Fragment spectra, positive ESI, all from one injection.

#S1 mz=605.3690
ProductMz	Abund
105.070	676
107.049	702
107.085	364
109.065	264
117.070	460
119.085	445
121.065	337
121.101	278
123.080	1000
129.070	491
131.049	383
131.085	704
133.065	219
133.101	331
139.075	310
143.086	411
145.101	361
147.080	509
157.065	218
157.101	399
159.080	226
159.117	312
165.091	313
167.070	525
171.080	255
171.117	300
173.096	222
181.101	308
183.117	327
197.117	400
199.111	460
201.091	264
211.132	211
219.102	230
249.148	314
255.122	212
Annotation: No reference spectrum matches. Tentative formulas, best first: C34H53O9+ (100% of fragment height). By mass alone: 171.117 C13H15+, 159.117 C12H15+, 157.101 C12H13+, 145.101 C11H13+, 143.086 C11H11+, 133.101 C10H13+, 131.085 C10H11+, 129.070 C10H9+, 121.101 C9H13+, 121.065 C8H9O+, 119.085 C9H11+, 117.070 C9H9+, 109.065 C7H9O+, 107.085 C8H11+, 107.049 C7H7O+, 105.070 C8H9+. Elutes at 5.0 min.

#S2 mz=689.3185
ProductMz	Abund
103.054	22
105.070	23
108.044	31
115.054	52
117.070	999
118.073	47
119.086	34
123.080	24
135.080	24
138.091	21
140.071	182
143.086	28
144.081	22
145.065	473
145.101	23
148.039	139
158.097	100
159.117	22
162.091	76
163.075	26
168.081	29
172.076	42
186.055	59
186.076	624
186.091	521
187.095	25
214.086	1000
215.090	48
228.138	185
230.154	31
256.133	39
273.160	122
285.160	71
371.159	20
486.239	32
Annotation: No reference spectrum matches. No confident formula. By mass alone: 158.097 C11H12N+, 140.071 C7H10NO2+, 117.070 C9H9+, 115.054 C9H7+. Elutes at 5.3 min.

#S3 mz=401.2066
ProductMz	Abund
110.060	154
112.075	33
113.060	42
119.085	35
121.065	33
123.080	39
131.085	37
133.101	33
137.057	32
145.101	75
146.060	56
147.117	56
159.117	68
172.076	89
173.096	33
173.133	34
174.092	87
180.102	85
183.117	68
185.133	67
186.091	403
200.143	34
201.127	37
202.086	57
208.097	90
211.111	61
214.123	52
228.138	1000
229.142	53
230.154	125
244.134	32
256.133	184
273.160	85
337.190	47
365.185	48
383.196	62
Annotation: Likely formula C22H28N2O5 ([M+H]+, ion C22H29N2O5+). Estimated probability 0.83. Elutes at 5.0 min.
Fragment ions: 110.060 C6H8NO+; 113.060 C6H9O2+; 145.101 C11H13+; 146.060 C9H8NO+; 147.117 C11H15+; 159.117 C12H15+; 172.076 C11H10NO+; 174.092 C11H12NO+; 180.102 C10H14NO2+; 183.117 C14H15+; 185.133 C14H17+; 186.091 C12H12NO+; 202.086 C12H12NO2+; 208.097 C11H14NO3+; 211.111 C15H15O+; 214.123 C14H16NO+; 228.138 C15H18NO+; 230.154 C15H20NO+; 256.133 C16H18NO2+; 273.160 C16H21N2O2+; 337.190 C21H25N2O2+ (loss of CH2O2 + H2O); 365.185 C22H25N2O3+ (loss of 2 H2O); 383.196 C22H27N2O4+ (loss of H2O)

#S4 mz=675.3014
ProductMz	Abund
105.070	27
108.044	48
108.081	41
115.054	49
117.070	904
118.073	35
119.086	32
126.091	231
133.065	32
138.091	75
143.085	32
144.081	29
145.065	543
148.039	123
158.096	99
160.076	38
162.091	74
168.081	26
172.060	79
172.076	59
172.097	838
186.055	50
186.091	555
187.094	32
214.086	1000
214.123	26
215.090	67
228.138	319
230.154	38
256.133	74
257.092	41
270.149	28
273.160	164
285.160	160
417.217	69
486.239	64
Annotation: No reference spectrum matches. Tentative formulas, best first: C37H47N4O4S2+ (100% of fragment height). By mass alone: 172.097 C8H14NO3+, 172.060 C7H10NO4+, 158.096 C11H12N+, 138.091 C8H12NO+, 126.091 C7H12NO+, 117.070 C9H9+. Elutes at 5.3 min.

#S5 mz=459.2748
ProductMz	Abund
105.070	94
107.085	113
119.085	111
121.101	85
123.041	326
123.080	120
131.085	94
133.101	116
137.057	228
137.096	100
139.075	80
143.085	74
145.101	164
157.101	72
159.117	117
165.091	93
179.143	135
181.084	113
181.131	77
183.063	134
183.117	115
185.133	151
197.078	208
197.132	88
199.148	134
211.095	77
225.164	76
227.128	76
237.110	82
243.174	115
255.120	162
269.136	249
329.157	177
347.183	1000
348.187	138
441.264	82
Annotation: Tentative composition C27H39O6+. Another ion of the same compound would help confirm this. Elutes at 5.2 min.

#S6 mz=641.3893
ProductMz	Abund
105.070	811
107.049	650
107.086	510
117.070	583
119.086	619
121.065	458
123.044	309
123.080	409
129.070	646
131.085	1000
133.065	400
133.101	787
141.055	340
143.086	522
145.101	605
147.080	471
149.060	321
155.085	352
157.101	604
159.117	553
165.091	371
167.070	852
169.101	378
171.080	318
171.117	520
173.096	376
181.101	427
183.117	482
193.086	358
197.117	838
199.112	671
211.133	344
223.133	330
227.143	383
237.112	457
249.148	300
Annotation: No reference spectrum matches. Tentative formulas, best first: C34H57O11+ (100% of fragment height). The first would be C34H56O11 as [M+H]+. Assuming C34H57O11+: assigned ions: 249.148 C15H21O3+, 237.112 C13H17O4+, 227.143 C16H19O+, 223.133 C13H19O3+, 211.133 C12H19O3+, 199.112 C14H15O+, 197.117 C11H17O3+, 193.086 C11H13O3+, 183.117 C14H15+, 181.101 C14H13+, 173.096 C12H13O+, 171.117 C13H15+, 171.080 C12H11O+, 169.101 C13H13+, 167.070 C9H11O3+, 165.091 C10H13O2+, 159.117 C12H15+, 157.101 C12H13+, 155.085 C12H11+, 149.060 C9H9O2+, 147.080 C10H11O+, 145.101 C11H13+, 143.086 C11H11+, 141.055 C7H9O3+, 133.101 C10H13+, 133.065 C9H9O+, 131.085 C10H11+, 129.070 C10H9+, 123.044 C7H7O2+, 121.065 C8H9O+, 119.086 C9H11+, 117.070 C9H9+, 107.086 C8H11+, 107.049 C7H7O+, 105.070 C8H9+. Elutes at 5.0 min.

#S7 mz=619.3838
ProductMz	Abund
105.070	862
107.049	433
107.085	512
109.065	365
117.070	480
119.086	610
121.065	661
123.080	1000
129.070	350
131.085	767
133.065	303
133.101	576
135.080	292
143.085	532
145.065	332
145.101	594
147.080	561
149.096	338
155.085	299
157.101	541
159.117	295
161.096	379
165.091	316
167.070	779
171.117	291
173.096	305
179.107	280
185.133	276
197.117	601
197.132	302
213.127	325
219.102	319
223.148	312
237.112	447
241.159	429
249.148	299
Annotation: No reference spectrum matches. Tentative formulas, best first: C35H55O9+ (100% of fragment height). Assuming C35H55O9+: fragment formulas: 249.148 C15H21O3+, 241.159 C17H21O+, 237.112 C13H17O4+, 223.148 C17H19+, 219.102 C13H15O3+, 213.127 C15H17O+, 197.132 C15H17+, 197.117 C11H17O3+, 185.133 C14H17+, 179.107 C11H15O2+, 173.096 C12H13O+, 171.117 C13H15+, 167.070 C9H11O3+, 165.091 C10H13O2+, 161.096 C11H13O+, 159.117 C12H15+, 157.101 C12H13+, 155.085 C12H11+, 149.096 C10H13O+, 147.080 C10H11O+, 145.101 C11H13+, 145.065 C10H9O+, 143.085 C11H11+, 135.080 C9H11O+, 133.101 C10H13+, 133.065 C9H9O+, 131.085 C10H11+, 129.070 C10H9+, 121.065 C8H9O+, 119.086 C9H11+, 117.070 C9H9+, 109.065 C7H9O+, 107.085 C8H11+, 107.049 C7H7O+, 105.070 C8H9+. Elutes at 5.3 min.

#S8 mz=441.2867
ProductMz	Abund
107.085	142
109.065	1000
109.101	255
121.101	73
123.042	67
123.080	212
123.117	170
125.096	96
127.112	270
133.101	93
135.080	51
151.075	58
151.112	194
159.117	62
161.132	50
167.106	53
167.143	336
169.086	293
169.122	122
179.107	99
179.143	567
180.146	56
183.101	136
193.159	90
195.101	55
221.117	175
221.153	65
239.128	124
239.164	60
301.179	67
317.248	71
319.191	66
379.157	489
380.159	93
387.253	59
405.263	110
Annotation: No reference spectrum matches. No confident formula. By mass alone: 169.122 C10H17O2+, 167.143 C11H19O+, 161.132 C12H17+, 159.117 C12H15+, 151.112 C10H15O+, 151.075 C9H11O2+, 135.080 C9H11O+, 133.101 C10H13+, 127.112 C8H15O+, 125.096 C8H13O+, 123.117 C9H15+, 121.101 C9H13+, 109.101 C8H13+, 109.065 C7H9O+, 107.085 C8H11+. Elutes at 5.2 min.

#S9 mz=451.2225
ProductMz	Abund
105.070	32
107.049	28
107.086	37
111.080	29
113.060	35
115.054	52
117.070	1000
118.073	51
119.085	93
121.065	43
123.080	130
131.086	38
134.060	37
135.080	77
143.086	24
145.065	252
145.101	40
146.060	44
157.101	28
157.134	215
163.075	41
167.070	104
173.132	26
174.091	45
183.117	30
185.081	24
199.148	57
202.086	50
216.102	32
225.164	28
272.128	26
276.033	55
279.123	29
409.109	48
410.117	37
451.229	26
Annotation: Likely formula C26H30N2O5 ([M+H]+, ion C26H31N2O5+). Estimated probability 0.82. Elutes at 5.1 min.
Fragment ions: 115.054 C9H7+; 117.070 C9H9+; 119.085 C9H11+; 121.065 C8H9O+; 135.080 C9H11O+; 145.065 C10H9O+; 146.060 C9H8NO+; 157.134 C8H17N2O+; 163.075 C10H11O2+; 167.070 C9H11O3+; 174.091 C11H12NO+; 199.148 C15H19+; 202.086 C12H12NO2+

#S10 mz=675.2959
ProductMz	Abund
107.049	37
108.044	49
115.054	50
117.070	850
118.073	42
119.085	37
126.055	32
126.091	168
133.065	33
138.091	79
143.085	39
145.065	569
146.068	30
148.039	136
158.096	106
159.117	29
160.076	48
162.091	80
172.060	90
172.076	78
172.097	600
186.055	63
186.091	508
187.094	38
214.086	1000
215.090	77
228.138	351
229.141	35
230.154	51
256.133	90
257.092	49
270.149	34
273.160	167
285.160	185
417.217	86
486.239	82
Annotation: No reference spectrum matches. No confident formula. By mass alone: 172.097 C8H14NO3+, 172.060 C7H10NO4+, 158.096 C11H12N+, 138.091 C8H12NO+, 126.091 C7H12NO+, 117.070 C9H9+, 115.054 C9H7+. Elutes at 5.3 min.

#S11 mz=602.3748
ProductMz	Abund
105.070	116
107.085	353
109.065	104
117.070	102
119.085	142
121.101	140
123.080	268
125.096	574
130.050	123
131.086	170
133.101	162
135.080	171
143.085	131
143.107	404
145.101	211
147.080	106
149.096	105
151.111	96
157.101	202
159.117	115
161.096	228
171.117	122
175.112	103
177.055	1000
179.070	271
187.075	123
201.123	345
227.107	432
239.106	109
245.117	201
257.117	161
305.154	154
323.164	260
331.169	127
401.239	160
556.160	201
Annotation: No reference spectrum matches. No confident formula. By mass alone: 171.117 C13H15+, 159.117 C12H15+, 157.101 C12H13+, 151.111 C10H15O+, 149.096 C10H13O+, 145.101 C11H13+, 143.107 C8H15O2+, 143.085 C11H11+, 135.080 C9H11O+, 133.101 C10H13+, 131.086 C10H11+, 130.050 C5H8NO3+, 125.096 C8H13O+, 121.101 C9H13+, 119.085 C9H11+, 117.070 C9H9+, 109.065 C7H9O+, 107.085 C8H11+, 105.070 C8H9+. Elutes at 5.3 min.

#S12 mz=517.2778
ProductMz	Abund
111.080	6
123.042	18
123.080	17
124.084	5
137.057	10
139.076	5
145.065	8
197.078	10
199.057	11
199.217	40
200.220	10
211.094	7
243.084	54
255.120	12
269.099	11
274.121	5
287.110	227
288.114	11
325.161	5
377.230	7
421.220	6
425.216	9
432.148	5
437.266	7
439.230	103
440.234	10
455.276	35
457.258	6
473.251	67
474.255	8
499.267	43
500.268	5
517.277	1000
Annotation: Likely formula C27H42O8 ([M+Na]+, ion C27H42NaO8+). Estimated probability 0.78. Elutes at 4.9 min.
Fragment ions: 123.042 C5H8NaO2+; 137.057 C6H10NaO2+; 197.078 C8H14NaO4+; 199.057 C7H12NaO5+; 243.084 C9H16NaO6+; 255.120 C11H20NaO5+; 269.099 C11H18NaO6+; 287.110 C11H20NaO7+; 439.230 C21H36NaO8+ (loss of C6H6); 455.276 C26H40NaO5+ (loss of CH2O3); 499.267 C27H40NaO7+ (loss of H2O); 517.277 C27H42NaO8+ precursor

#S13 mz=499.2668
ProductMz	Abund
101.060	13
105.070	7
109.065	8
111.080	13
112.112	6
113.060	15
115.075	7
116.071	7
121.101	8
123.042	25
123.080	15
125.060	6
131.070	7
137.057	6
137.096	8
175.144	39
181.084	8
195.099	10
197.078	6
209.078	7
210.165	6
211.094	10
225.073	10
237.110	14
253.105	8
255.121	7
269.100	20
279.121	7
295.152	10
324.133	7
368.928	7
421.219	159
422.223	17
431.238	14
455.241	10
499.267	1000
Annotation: Tentative composition C27H40NaO7+. Estimated probability 0.54. Elutes at 5.2 min.
Fragment ions: 101.060 C5H9O2+; 105.070 C8H9+; 109.065 C7H9O+; 111.080 C7H11O+; 113.060 C6H9O2+; 115.075 C6H11O2+; 121.101 C9H13+; 123.042 C5H8NaO2+; 131.070 C6H11O3+; 137.096 C9H13O+; 181.084 C8H14NaO3+; 195.099 C9H16NaO3+; 209.078 C9H14NaO4+; 211.094 C9H16NaO4+; 225.073 C9H14NaO5+; 237.110 C11H18NaO4+; 253.105 C11H18NaO5+; 255.121 C11H20NaO5+; 269.100 C11H18NaO6+; 295.152 C14H24NaO5+; 421.219 C21H34NaO7+ (loss of C6H6); 499.267 C27H40NaO7+ precursor

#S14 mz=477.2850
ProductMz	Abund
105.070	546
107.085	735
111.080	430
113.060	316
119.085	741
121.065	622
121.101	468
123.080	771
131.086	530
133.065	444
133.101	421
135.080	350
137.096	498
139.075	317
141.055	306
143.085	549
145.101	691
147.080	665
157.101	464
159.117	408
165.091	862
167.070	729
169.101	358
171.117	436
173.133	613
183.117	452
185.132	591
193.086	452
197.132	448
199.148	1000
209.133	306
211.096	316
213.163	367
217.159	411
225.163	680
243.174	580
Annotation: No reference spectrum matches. Tentative formulas, best first: C27H41O7+ (100% of fragment height). The first would be C27H40O7 as [M+H]+. Assuming C27H41O7+: fragments: 243.174 C17H23O+, 225.163 C17H21+, 217.159 C15H21O+, 213.163 C16H21+, 211.096 C11H15O4+, 209.133 C16H17+, 199.148 C15H19+, 197.132 C15H17+, 193.086 C11H13O3+, 185.132 C14H17+, 183.117 C14H15+, 173.133 C13H17+, 171.117 C13H15+, 169.101 C13H13+, 167.070 C9H11O3+, 165.091 C10H13O2+, 159.117 C12H15+, 157.101 C12H13+, 147.080 C10H11O+, 145.101 C11H13+, 143.085 C11H11+, 141.055 C7H9O3+, 139.075 C8H11O2+, 137.096 C9H13O+, 135.080 C9H11O+, 133.101 C10H13+, 133.065 C9H9O+, 131.086 C10H11+, 121.101 C9H13+, 121.065 C8H9O+, 119.085 C9H11+, 113.060 C6H9O2+, 111.080 C7H11O+, 107.085 C8H11+, 105.070 C8H9+. Elutes at 5.2 min.

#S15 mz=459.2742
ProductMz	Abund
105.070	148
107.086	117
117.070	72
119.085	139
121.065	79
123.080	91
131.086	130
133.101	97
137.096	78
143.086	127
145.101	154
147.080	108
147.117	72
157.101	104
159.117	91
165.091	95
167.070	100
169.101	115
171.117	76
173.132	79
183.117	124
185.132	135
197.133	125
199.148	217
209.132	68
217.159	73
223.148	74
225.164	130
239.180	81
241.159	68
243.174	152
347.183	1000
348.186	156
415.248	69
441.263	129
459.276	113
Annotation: Tentative composition C27H39O6+. Another ion of the same compound would help confirm this. Estimated probability 0.89. Elutes at 5.1 min.
Fragment ions: 105.070 C8H9+; 107.086 C8H11+; 117.070 C9H9+; 119.085 C9H11+; 121.065 C8H9O+; 131.086 C10H11+; 133.101 C10H13+; 137.096 C9H13O+; 143.086 C11H11+; 145.101 C11H13+; 147.080 C10H11O+; 147.117 C11H15+; 157.101 C12H13+; 159.117 C12H15+; 165.091 C10H13O2+; 167.070 C9H11O3+; 169.101 C13H13+; 171.117 C13H15+; 173.132 C13H17+; 183.117 C14H15+; 185.132 C14H17+; 197.133 C15H17+; 199.148 C15H19+; 209.132 C16H17+; 217.159 C15H21O+; 223.148 C17H19+; 225.164 C17H21+; 239.180 C18H23+; 241.159 C17H21O+; 243.174 C17H23O+; 415.248 C25H35O5+ (loss of C2H4O); 441.263 C27H37O5+ (loss of H2O); 459.276 C27H39O6+ precursor

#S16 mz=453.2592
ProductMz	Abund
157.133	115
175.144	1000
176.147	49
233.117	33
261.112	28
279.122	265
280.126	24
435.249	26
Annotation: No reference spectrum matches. Tentative formulas, best first: C23H37N2O7+ (93% of fragment height). The first would be C23H36N2O7 as [M+H]+. Assuming C23H37N2O7+: fragments: 279.122 C15H19O5+, 175.144 C8H19N2O2+, 157.133 C8H17N2O+. Elutes at 5.2 min.

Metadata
Species: Streptomyces sp.
Mass spectrometer: Q Exactive
Sample: medium: ISP-2 agar; method: C18 reversed phase, positive mode DDA, Q Exactive; time: 14 days; extract: methanol; material: culture extract
Data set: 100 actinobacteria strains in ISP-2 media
Tags: Streptomyces, Natural Products, Actinobacteria
